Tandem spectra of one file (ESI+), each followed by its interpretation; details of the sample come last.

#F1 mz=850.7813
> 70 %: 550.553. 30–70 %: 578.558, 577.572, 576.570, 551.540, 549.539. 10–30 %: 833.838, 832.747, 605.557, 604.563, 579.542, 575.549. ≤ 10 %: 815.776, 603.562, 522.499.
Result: Ion formula probably C53H102NO6+. What was isolated is the M+2 isotope of that ion. Retention 27.8 min.

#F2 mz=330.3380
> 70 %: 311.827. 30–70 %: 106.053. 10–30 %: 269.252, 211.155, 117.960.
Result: Ion formula probably C20H44NO2+. Much of the strong signal is not assigned to this ion. Retention 27.8 min.

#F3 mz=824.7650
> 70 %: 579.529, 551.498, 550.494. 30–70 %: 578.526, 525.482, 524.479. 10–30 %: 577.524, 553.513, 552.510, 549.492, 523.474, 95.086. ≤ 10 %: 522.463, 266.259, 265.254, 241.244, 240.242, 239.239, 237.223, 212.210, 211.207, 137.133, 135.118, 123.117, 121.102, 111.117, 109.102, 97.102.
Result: Ion formula probably C51H100NO6+. What was isolated is the M+2 isotope of that ion. Retention 27.8 min.

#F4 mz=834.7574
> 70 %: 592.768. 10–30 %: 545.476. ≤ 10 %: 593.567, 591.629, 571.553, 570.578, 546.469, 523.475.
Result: Ion formula probably C52H100NO6+. This scan alone may not settle the call. Retention 27.8 min.

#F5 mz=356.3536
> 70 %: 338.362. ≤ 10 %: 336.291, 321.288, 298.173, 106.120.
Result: Ion formula probably C22H46NO2+. Much of the strong signal is not assigned to this ion. Retention 27.9 min.

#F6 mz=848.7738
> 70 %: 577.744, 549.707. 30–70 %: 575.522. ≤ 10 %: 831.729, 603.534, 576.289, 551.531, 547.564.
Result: Ion formula probably C53H102NO6+. Retention 27.9 min.

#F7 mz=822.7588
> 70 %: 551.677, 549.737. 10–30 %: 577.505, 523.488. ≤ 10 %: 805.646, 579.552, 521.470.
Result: Ion formula probably C51H100NO6+. Retention 27.9 min.

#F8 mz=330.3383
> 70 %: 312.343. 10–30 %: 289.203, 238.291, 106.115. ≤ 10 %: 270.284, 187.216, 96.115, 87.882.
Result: Ion formula probably C20H44NO2+. Much of the strong signal is not assigned to this ion. Retention 28.0 min.

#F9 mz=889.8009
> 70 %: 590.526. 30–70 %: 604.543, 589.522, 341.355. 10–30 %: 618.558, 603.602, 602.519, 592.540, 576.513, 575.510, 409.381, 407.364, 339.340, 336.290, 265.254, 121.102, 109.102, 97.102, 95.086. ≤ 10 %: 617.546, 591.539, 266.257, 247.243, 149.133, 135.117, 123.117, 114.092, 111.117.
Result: Ion formula probably C55H105N2O6+. This ion alone may not settle the call. Confidence 0.73. Retention 28.0 min.
Annotated peaks: 95.086 C7H11+ | 97.102 C7H13+ | 109.102 C8H13+ | 111.117 C8H15+ | 114.092 C6H12NO+ | 121.102 C9H13+ | 123.117 C9H15+ | 135.117 C10H15+ | 149.133 C11H17+ | 247.243 C18H31+ | 265.254 C18H33O+ | 339.340 C21H43N2O+ | 341.355 C21H45N2O+ | 409.381 C25H49N2O2+ | 589.522 C38H69O4+ | 591.539 C38H71O4+ | 602.519 C38H68NO4+

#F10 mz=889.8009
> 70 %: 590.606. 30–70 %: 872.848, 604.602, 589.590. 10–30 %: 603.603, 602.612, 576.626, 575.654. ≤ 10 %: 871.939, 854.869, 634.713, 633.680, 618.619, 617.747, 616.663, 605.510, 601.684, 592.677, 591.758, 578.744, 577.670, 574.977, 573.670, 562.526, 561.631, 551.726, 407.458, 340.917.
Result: Ion formula probably C55H105N2O6+. This ion alone may not settle the call. Retention 28.0 min.

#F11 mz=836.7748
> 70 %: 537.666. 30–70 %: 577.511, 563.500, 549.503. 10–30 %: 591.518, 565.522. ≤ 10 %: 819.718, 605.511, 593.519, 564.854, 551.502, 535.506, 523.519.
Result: The ion is C52H102NO6+. Retention 28.0 min.

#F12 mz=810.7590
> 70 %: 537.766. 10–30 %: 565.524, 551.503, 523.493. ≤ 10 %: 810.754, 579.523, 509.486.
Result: The ion is C50H100NO6+. Much of the strong signal is not assigned to this ion. Retention 28.0 min.

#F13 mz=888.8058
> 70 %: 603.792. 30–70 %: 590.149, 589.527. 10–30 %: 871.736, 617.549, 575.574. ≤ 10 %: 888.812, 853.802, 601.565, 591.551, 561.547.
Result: Ion formula probably C56H106NO6+. This scan alone may not settle the call. Retention 28.0 min.

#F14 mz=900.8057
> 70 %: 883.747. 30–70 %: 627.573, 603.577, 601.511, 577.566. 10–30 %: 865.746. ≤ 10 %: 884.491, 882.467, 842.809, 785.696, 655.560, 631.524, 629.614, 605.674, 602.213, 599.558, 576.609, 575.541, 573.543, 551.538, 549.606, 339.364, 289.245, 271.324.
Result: Ion formula probably C57H106NO6+. Retention 28.0 min.

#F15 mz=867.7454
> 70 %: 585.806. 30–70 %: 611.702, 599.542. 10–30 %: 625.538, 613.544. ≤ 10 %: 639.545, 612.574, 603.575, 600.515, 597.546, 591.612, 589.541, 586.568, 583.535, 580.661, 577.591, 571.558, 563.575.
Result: The ion is C54H100NaO6+. This scan alone may not settle the call. Retention 28.0 min.

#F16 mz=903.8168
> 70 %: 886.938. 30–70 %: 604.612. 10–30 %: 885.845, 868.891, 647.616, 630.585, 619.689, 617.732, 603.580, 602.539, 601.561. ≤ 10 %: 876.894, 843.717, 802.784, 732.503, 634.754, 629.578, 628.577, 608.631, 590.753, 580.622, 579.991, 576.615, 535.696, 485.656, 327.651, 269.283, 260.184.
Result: Ion formula probably C56H107N2O6+. This ion alone may not settle the call. Retention 28.1 min.

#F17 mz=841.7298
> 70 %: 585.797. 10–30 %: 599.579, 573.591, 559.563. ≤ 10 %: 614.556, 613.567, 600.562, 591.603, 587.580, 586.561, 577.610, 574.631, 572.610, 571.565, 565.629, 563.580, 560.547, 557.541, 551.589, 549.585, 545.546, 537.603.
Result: The ion is C52H98NaO6+. This scan alone may not settle the call. Much of the strong signal is not assigned to this ion. Retention 28.1 min.

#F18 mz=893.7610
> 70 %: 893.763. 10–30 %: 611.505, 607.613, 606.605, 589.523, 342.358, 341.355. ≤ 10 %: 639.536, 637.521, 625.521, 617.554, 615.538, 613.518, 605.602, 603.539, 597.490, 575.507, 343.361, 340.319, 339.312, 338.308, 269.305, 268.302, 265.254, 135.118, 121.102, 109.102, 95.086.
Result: Ion formula probably C56H102NaO6+. Retention 28.1 min.

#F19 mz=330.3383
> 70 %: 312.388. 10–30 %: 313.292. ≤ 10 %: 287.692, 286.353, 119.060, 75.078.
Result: Ion formula probably C20H44NO2+. Much of the strong signal is not assigned to this ion. Retention 28.1 min.

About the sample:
Organism or sample type: Homo sapiens
MS platform: LTQ Orbitrap Velos
Sample: time: 48 h; material: cells; strain: HEK293T
Study: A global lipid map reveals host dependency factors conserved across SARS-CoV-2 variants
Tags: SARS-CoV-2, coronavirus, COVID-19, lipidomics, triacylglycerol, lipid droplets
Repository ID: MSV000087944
